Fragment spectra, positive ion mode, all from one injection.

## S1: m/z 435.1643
107.0497 7 C7H7O+
153.0544 5 C8H9O3+
161.0579 4
167.0701 67 C9H11O3+
168.0710 6
173.0605 5 C11H9O2+
177.0569 4
181.0490 100 C9H9O4+
182.0514 14
187.0756 10 C12H11O2+
189.0550 7 C11H9O3+
191.1054 4
195.0550 4
201.0517 8
219.0692 4
233.0813 19 C13H13O4+
355.1160 4
417.1591 9
Tentatively Ciwujiatone, COc1cc(C(=O)C2COC(c3cc(OC)c(O)c(OC)c3)C2CO)cc(OC)c1O or a related isomer (C22H26O9, [M+H]+). tR 228 s.
Possible structures for C22H26O9 [M+H]+ (probability): Ciwujiatone, COc1cc(C(=O)C2COC(c3cc(OC)c(O)c(OC)c3)C2CO)cc(OC)c1O, p=0.26 | COc1cc(C2OCC3C2COC3(O)c2cc(OC)c(O)c(OC)c2)cc(OC)c1O (in silico), p=0.03 | not listed, p=0.71

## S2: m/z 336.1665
117.0344 9 C8H5O+
126.0531 6
138.0542 19 C7H8NO2+
144.0646 8 C6H10NO3+
145.0277 48 C9H5O2+
149.0600 4
168.0651 3
177.0543 100 C10H9O3+
178.0565 3
Tentative composition C15H22N5O4+. tR 168 s.
Possible structures for C15H18N4O4 [M+NH4]+ (probability): CCCn1nnnc1COC(=O)C=Cc1ccc(O)c(OC)c1, p=0.10 | not listed, p=0.90

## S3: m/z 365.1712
144.0808 28 C10H10N+
146.0603 25 C9H8NO+
156.0778 20
159.0788 10
167.0721 18 C12H9N+•
168.0778 11 C9H12O3+•
171.0653 10 C8H11O4+
174.0771 12 C7H12NO4+
186.0914 100 C12H12NO+
187.0941 15
188.0691 45
198.0923 10 C13H12NO+
218.0654 12 C8H12NO6+
229.0974 17 C13H13N2O2+
318.1309 13
332.1112 12
347.1616 49 C18H23N2O5+ (H2O lost)
365.1709 23 precursor
Tentative composition C18H25N2O6+. tR 51 s.

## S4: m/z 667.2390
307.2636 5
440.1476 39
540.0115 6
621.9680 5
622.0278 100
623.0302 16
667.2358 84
Tentative composition C30H44KO14+. Another ion of the same compound would help confirm this. tR 289 s.

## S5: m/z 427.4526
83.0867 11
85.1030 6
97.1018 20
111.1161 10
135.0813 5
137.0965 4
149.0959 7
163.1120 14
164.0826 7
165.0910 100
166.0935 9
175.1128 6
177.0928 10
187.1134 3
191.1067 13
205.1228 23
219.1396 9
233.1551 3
Ranked ion formulas (unconfirmed): C28H59O2+ 0.57. If right, neutral C28H58O2, [M+H]+. Assuming C28H59O2+: fragment formulas: 111.1161 C8H15+, 97.1018 C7H13+, 83.0867 C6H11+. tR 670 s.

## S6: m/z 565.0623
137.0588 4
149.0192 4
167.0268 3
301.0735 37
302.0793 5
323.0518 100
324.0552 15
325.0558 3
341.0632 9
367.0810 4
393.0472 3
Tentative composition C22H22NaO14S+. tR 241 s.

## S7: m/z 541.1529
167.0302 4
177.0541 5 C10H9O3+
203.0492 5
361.0917 14 C16H18NaO8+
362.0933 3
379.0995 100 C16H20NaO9+
380.1046 17
381.0674 3
381.0990 4
541.1511 97 precursor
Tentatively COc1cc(C=CC(=O)OCC2OC(CO)(OC3OC(CO)C(O)C(O)C3O)C(O)C2O)ccc1O or a related isomer (C22H30O14, [M+Na]+). tR 167 s.
Possible structures for C22H30O14 [M+Na]+ (probability): Arillatose B, COc1cc(C=CC(=O)OCC2OC(OC3(CO)OC(CO)C(O)C3O)C(O)C(O)C2O)ccc1O, p=0.17 | COc1cc(C=CC(=O)OCC2OC(CO)(OC3OC(CO)C(O)C(O)C3O)C(O)C2O)ccc1O, p=0.06 | Sibiricose A5, COc1cc(C=CC(=O)OC2C(O)C(CO)OC2(CO)OC2OC(CO)C(O)C(O)C2O)ccc1O, p=0.05 | not listed, p=0.72

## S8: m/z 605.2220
249.1085 4 C12H18NaO4+
273.0689 3
427.1407 3 C14H28NaO13+
428.1466 3 C21H25NaO8+•
442.1546 5
443.1697 17
444.1814 3
603.2081 5
605.2219 100 precursor
Ion C28H38NaO13+, likely [M+Na]+ of C28H38O13; structure open. tR 204 s.
Possible structures for C28H38O13 [M+Na]+ (probability): COc1cc(C2c3cc(OC)c(OC4OC(CO)C(O)C(O)C4O)c(OC)c3CC(CO)C2CO)cc(OC)c1O, p=0.17 | 5,5'-Dimethoxylariciresinol 4-O-glucoside, COc1cc(CC2COC(c3cc(OC)c(OC4OC(CO)C(O)C(O)C4O)c(OC)c3)C2CO)cc(OC)c1O, p=0.05 | not listed, p=0.78

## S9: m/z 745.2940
167.0707 6 C9H11O3+
219.1004 7 C13H15O3+
249.1118 100 C14H17O4+
250.1145 15
267.1255 8
339.1070 5 C16H19O8+
Tentative composition C34H49O18+. tR 235 s.

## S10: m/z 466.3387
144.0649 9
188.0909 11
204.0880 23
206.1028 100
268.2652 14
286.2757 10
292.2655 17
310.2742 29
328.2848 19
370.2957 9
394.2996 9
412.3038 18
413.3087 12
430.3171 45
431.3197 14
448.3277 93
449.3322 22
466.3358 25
Neutral losses: H2O to 448.3277, 2 H2O to 430.3171. Small ions: 144.0649 C6H10NO3+. tR 357 s.

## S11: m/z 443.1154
149.0221 7 C6H6NaO3+
151.0376 5 C6H8NaO3+
158.9961 6
170.9970 4
177.0092 4
189.0085 6
219.0184 6
249.0245 5 C8H9O9+
311.0720 4 C12H16NaO8+
317.0840 24 C11H18NaO9+
318.0911 4
443.1141 100 precursor
Likely Cc1occc(=O)c1OC1OC(COC2OCC(O)(CO)C2O)C(O)C(O)C1O or a close isomer (C17H24O12, [M+Na]+). tR 41 s.
Possible structures for C17H24O12 [M+Na]+ (probability): Cc1occc(=O)c1OC1OC(COC2OCC(O)(CO)C2O)C(O)C(O)C1O, p=0.43 | Cc1oc(=O)ccc1OC1OC(COC2OCC(O)(CO)C2O)C(O)C(O)C1O, p=0.29 | Cc1occc(=O)c1OC1OC(COC2OCC(O)C(O)C2O)C(O)C(O)C1O, p=0.09 | Cc1occc(=O)c1OC1OC(CO)C(O)C(O)C1OC1OCC(O)(CO)C1O, p=0.04 | not listed, p=0.15

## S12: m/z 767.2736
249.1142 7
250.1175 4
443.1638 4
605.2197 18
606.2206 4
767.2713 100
Neutral losses: C6H10O5 to 605.2197, C12H20O10 to 443.1638. tR 208 s.

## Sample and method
Source given for the study: food metagenome
Instrument: maXis
Sample metadata: extract: ethanol-water (19:1); setting: solid material, frozen; method: C18 reverse phase UHPLC, ESI positive, Bruker maXis impact HD; material: Date; food category: food_source_plant
Dataset: GFOP - Food - Beverage - Data set 1
Keywords: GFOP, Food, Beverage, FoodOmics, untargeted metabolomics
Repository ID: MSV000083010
